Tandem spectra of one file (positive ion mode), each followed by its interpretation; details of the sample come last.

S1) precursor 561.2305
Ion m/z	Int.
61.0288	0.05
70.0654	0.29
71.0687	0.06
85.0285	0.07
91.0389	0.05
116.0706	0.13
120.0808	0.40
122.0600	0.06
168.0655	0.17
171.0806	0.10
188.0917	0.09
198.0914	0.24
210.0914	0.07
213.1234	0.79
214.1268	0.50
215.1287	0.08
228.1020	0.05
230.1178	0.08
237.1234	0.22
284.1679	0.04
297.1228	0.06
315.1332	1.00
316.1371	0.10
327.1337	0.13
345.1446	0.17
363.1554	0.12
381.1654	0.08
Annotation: Small ions: 168.0655 C8H10NO3+, 122.0600 C7H8NO+, 120.0808 C8H10N+, 116.0706 C5H10NO2+, 85.0285 C4H5O2+, 70.0654 C4H8N+. No formula scored well. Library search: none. Retention 0.6 min.

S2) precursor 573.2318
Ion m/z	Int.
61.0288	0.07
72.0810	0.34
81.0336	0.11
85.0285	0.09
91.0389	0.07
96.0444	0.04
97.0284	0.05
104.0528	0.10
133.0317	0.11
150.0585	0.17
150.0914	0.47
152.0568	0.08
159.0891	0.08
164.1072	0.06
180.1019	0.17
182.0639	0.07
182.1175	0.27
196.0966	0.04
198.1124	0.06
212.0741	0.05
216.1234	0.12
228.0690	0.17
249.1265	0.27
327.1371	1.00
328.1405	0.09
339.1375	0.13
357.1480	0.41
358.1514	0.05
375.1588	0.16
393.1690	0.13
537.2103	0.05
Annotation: Neutral losses: C6H12O6 to 393.1690, C12H20O10 to 249.1265. Small ions: 164.1072 C10H14NO+, 150.0914 C9H12NO+, 91.0389 C3H7O3+, 85.0285 C4H5O2+, 81.0336 C5H5O+, 72.0810 C4H10N+, 61.0288 C2H5O2+. No formula scored well. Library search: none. Retention 0.6 min.

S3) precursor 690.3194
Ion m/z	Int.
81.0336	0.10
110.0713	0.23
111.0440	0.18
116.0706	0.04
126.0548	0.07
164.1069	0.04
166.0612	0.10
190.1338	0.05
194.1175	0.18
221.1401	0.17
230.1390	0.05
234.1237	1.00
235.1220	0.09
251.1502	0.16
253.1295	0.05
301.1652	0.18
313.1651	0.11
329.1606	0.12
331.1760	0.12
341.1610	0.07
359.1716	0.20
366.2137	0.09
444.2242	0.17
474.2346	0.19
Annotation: Small ions: 126.0548 C6H8NO2+, 111.0440 C6H7O2+, 110.0713 C5H8N3+, 81.0336 C5H5O+. No formula scored well. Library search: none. Retention 0.6 min.

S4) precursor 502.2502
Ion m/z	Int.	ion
70.0654	0.08	C4H8N+
81.0336	0.17	C5H5O+
84.0809	0.13	C5H10N+
86.0965	0.24	C5H12N+
110.0713	1.00	C5H8N3+
111.0441	0.19	C6H7O2+
116.0706	0.10	C5H10NO2+
128.1068	0.09	C7H14NO+
156.0768	0.68	C6H10N3O2+
164.1069	0.16	C10H14NO+
166.0612	0.14	C7H8N3O2+
194.1174	0.30	C11H16NO2+
209.1035	0.16	C9H13N4O2+
209.1284	0.12	C11H17N2O2+
212.1281	0.16	C11H18NO3+
219.1609	0.08	C12H19N4+
221.1413	0.12	C13H19NO2+•
227.1142	0.55	C9H15N4O3+
230.1387	0.39	C11H20NO4+
234.1237	0.86	C12H16N3O2+
237.0983	0.09	C10H13N4O3+
251.1502	0.19	C12H19N4O2+
301.1654	0.15	C15H25O6+
305.1234	0.09	C13H21O8+
311.1501	0.08
313.1652	0.16	C16H25O6+
331.1763	0.10
335.1353	0.10	C17H21NO6+•
340.1979	0.27	C15H26N5O4+
341.1615	0.12	C18H21N4O3+
349.1876	0.15	C17H25N4O4+
359.1718	0.11	C18H23N4O4+
418.2086	0.38	C20H28N5O5+ loss of CH8O4
430.2082	0.16
448.2192	0.38	C21H30N5O6+ loss of 3 H2O
466.2285	0.28	C21H32N5O7+ loss of 2 H2O
Annotation: Ion formula probably C21H36N5O9+. (p = 0.53). Retention 0.5 min.

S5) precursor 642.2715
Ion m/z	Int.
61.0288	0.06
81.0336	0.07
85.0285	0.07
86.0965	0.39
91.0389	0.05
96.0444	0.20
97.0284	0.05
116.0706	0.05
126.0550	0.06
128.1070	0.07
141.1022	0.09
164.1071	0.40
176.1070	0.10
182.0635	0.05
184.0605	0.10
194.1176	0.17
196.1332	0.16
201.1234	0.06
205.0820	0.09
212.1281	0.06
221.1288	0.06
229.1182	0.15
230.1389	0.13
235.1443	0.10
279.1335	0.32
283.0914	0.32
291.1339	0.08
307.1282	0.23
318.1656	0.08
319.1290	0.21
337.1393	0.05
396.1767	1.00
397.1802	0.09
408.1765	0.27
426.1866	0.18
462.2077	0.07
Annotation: Small ions: 164.1071 C10H14NO+, 141.1022 C7H13N2O+, 128.1070 C7H14NO+, 126.0550 C6H8NO2+, 116.0706 C5H10NO2+, 96.0444 C5H6NO+, 91.0389 C3H7O3+, 86.0965 C5H12N+, 85.0285 C4H5O2+, 81.0336 C5H5O+, 61.0288 C2H5O2+. No formula scored well. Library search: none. Retention 0.5 min.

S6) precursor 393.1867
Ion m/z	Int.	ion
85.0285	0.06	C4H5O2+
86.0965	0.21	C5H12N+
88.0393	0.08	C3H6NO2+
98.0964	0.12	C6H12N+
103.0389	0.07	C4H7O3+
120.0807	0.08	C8H10N+
144.1019	1.00	C7H14NO2+
166.0862	0.05	C9H12NO2+
211.1077	0.07	C10H15N2O3+
228.1225	0.17	C11H18NO4+
245.1494	0.08	C11H21N2O4+
246.1335	0.80	C11H20NO5+
247.1370	0.05
Annotation: Ion formula probably C16H29N2O9+. (p = 0.73). Retention 0.5 min.

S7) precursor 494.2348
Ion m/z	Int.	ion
81.0336	0.07	C5H5O+
84.0444	0.09	C4H6NO+
84.0808	0.11	C5H10N+
86.0965	0.54	C5H12N+
96.0443	0.14	C5H6NO+
98.0964	0.06	C6H12N+
102.0549	0.07	C4H8NO2+
126.0549	0.07	C6H8NO2+
128.1070	0.10	C7H14NO+
129.1022	0.07	C6H13N2O+
130.0862	0.06	C6H12NO2+
164.1070	0.54	C10H14NO+
176.1069	0.10	C11H14NO+
180.0655	0.24	C9H10NO3+
194.1174	0.22	C11H16NO2+
196.1332	0.17	C11H18NO2+
198.0759	0.12	C9H12NO4+
201.0868	0.12	C8H13N2O4+
212.1280	0.17	C11H18NO3+
215.1391	0.11	C10H19N2O3+
221.1286	0.14	C12H17N2O2+
230.1386	0.51	C11H20NO4+
239.1389	0.13	C12H19N2O3+
243.1338	0.13	C11H19N2O4+
267.1335	0.07	C13H19N2O4+
293.1492	0.64
297.1076	0.25
305.1491	0.08
321.1441	0.33
323.1601	0.10
333.1435	0.16	C17H21N2O5+
351.1551	0.07	C17H23N2O6+
410.1921	1.00	C19H28N3O7+ loss of CH8O4
411.1952	0.09
422.1922	0.17	C20H28N3O7+ loss of H8O4
440.2025	0.30	C20H30N3O8+ loss of 3 H2O
Annotation: Ion formula probably C20H36N3O11+. (p = 0.52). Retention 0.5 min.

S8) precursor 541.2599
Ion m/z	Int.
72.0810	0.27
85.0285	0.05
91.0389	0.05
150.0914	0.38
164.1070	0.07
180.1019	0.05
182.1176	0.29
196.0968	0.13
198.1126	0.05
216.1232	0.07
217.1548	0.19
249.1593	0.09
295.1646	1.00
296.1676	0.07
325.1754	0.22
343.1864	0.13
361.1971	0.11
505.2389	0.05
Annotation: Neutral losses: C6H12O6 to 361.1971, C12H20O10 to 217.1548. Small ions: 164.1070 C10H14NO+, 150.0914 C9H12NO+, 91.0389 C3H7O3+, 85.0285 C4H5O2+, 72.0810 C4H10N+. No formula scored well. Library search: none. Retention 0.4 min.

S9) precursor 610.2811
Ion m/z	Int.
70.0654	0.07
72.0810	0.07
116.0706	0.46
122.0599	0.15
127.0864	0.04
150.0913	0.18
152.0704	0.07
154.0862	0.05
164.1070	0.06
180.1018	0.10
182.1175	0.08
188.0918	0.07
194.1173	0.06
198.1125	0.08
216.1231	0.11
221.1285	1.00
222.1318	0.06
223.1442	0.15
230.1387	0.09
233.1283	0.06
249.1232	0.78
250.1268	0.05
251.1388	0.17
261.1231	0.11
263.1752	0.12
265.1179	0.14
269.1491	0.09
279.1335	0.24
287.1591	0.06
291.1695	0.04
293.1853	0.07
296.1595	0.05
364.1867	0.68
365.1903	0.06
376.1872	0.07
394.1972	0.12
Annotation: Small ions: 164.1070 C10H14NO+, 154.0862 C8H12NO2+, 152.0704 C8H10NO2+, 150.0913 C9H12NO+, 122.0599 C7H8NO+, 116.0706 C5H10NO2+, 72.0810 C4H10N+, 70.0654 C4H8N+. Candidate ion formulas, none certain: C25H44N3O14+ 0.16. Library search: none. Retention 0.5 min.

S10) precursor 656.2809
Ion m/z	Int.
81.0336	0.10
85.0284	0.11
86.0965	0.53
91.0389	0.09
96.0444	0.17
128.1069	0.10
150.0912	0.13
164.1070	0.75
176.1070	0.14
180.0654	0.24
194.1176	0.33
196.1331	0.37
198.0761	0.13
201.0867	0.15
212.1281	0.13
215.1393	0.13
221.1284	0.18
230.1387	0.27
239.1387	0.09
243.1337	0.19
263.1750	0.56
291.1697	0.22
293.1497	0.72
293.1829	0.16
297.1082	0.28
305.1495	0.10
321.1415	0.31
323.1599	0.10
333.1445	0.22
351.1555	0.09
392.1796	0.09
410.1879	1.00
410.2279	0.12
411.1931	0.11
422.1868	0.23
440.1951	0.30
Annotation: Small ions: 164.1070 C10H14NO+, 150.0912 C9H12NO+, 128.1069 C7H14NO+, 96.0444 C5H6NO+, 91.0389 C3H7O3+, 86.0965 C5H12N+, 85.0284 C4H5O2+, 81.0336 C5H5O+. No formula scored well. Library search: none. Retention 0.6 min.

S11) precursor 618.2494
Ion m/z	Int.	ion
81.0349	0.06
84.0458	0.09
85.0298	0.05
91.0556	0.09
96.0457	0.06
101.0723	0.06
120.0807	0.30	C8H10N+
130.0499	0.23	C5H8NO3+
131.0507	0.06
143.0855	0.05	C11H11+
147.0764	0.23	C5H11N2O3+
171.0804	0.13	C12H11O+
198.0912	0.28	C13H12NO+
208.0603	0.17	C10H10NO4+
210.0914	0.14	C14H12NO+
212.1072	0.07	C14H14NO+
225.0866	0.20	C10H13N2O4+
226.0867	0.10	C14H12NO2+
228.1019	0.17	C14H14NO2+
230.1175	0.19	C14H16NO2+
238.0914	0.05	C8H16NO7+
243.1125	0.08	C14H15N2O2+
244.0963	0.08	C14H14NO3+
255.1156	0.13
273.1242	0.05	C15H17N2O3+
277.1177	0.05	C14H17N2O4+
278.1253	0.05
294.1446	0.22	C14H20N3O4+
355.1290	0.14
367.1288	0.15
372.1551	1.00
373.1590	0.10
384.1551	0.23
402.1650	0.44
403.1690	0.05
420.1766	0.07	C20H26N3O7+
Annotation: Ion formula probably C26H40N3O14+. (p = 0.52). Retention 0.5 min.

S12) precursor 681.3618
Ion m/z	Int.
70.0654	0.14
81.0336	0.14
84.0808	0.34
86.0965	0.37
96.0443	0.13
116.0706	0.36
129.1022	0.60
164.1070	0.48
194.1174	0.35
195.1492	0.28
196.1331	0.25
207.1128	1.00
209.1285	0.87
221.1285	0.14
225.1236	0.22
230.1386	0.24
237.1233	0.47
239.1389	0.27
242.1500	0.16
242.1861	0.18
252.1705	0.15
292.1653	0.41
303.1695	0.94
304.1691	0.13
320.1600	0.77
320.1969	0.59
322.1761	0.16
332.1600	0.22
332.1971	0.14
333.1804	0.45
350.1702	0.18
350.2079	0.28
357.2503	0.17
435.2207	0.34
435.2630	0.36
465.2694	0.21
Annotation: Small ions: 164.1070 C10H14NO+, 129.1022 C6H13N2O+, 116.0706 C5H10NO2+, 96.0443 C5H6NO+, 86.0965 C5H12N+, 84.0808 C5H10N+, 81.0336 C5H5O+, 70.0654 C4H8N+. No formula scored well. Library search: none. Retention 0.5 min.

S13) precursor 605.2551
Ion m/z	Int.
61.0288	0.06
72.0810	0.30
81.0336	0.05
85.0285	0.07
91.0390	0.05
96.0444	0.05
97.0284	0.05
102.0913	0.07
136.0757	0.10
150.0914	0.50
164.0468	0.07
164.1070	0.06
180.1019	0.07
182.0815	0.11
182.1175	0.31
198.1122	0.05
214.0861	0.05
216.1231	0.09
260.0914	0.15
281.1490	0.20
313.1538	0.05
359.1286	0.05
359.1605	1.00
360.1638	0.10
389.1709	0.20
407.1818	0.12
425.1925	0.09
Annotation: Neutral losses: C12H20O10 to 281.1490. Small ions: 164.1070 C10H14NO+, 150.0914 C9H12NO+, 136.0757 C8H10NO+, 102.0913 C5H12NO+, 91.0390 C3H7O3+, 85.0285 C4H5O2+, 72.0810 C4H10N+, 61.0288 C2H5O2+. No formula scored well. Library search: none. Retention 0.6 min.

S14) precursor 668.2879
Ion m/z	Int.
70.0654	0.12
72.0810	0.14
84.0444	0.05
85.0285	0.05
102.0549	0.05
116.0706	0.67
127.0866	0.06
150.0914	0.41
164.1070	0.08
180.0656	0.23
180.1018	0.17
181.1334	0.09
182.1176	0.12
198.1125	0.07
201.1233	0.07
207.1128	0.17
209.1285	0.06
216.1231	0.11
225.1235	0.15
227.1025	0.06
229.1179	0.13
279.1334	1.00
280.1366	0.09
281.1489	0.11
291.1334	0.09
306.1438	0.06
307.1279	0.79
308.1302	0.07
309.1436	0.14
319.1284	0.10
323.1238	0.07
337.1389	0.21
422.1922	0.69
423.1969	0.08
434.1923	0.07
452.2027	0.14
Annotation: Small ions: 164.1070 C10H14NO+, 150.0914 C9H12NO+, 127.0866 C6H11N2O+, 116.0706 C5H10NO2+, 85.0285 C4H5O2+, 72.0810 C4H10N+, 70.0654 C4H8N+. No formula scored well. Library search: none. Retention 0.5 min.

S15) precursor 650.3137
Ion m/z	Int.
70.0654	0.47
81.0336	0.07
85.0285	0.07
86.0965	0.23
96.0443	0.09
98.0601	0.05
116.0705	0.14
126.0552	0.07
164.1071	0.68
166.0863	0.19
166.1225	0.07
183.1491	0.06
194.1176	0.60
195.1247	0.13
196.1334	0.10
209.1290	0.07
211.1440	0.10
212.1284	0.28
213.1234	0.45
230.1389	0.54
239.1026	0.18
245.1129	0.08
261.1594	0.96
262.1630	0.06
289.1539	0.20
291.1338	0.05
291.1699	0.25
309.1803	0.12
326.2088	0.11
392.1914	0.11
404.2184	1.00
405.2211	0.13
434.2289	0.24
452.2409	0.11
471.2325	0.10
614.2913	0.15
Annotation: Neutral losses: C12H20O10 to 326.2088. Small ions: 166.1225 C10H16NO+, 166.0863 C9H12NO2+, 164.1071 C10H14NO+, 126.0552 C6H8NO2+, 116.0705 C5H10NO2+, 98.0601 C5H8NO+, 96.0443 C5H6NO+, 86.0965 C5H12N+, 85.0285 C4H5O2+, 81.0336 C5H5O+, 70.0654 C4H8N+. No formula scored well. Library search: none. Retention 0.6 min.

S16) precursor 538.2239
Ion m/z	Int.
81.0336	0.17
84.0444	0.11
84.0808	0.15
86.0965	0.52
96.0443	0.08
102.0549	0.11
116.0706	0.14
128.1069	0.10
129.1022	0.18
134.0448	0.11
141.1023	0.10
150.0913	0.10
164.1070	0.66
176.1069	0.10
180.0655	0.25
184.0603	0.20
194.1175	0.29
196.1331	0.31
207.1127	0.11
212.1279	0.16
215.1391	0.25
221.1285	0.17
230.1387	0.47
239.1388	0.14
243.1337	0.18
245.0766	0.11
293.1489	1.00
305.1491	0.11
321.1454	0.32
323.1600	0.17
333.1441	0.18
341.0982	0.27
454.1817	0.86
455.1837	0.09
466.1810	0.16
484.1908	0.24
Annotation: Small ions: 164.1070 C10H14NO+, 150.0913 C9H12NO+, 141.1023 C7H13N2O+, 129.1022 C6H13N2O+, 128.1069 C7H14NO+, 116.0706 C5H10NO2+, 102.0549 C4H8NO2+, 96.0443 C5H6NO+, 86.0965 C5H12N+, 84.0808 C5H10N+, 84.0444 C4H6NO+, 81.0336 C5H5O+. No formula scored well. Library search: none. Retention 0.5 min.

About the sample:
Sample origin: Homo sapiens
Mass spectrometer: Q Exactive
Study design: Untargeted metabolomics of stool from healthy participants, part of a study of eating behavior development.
Material: stool
Clinical group: healthy
Extract: ethanol-water (9:1)
Method: C18 RP-UHPLC, Q Exactive, positive mode
Title: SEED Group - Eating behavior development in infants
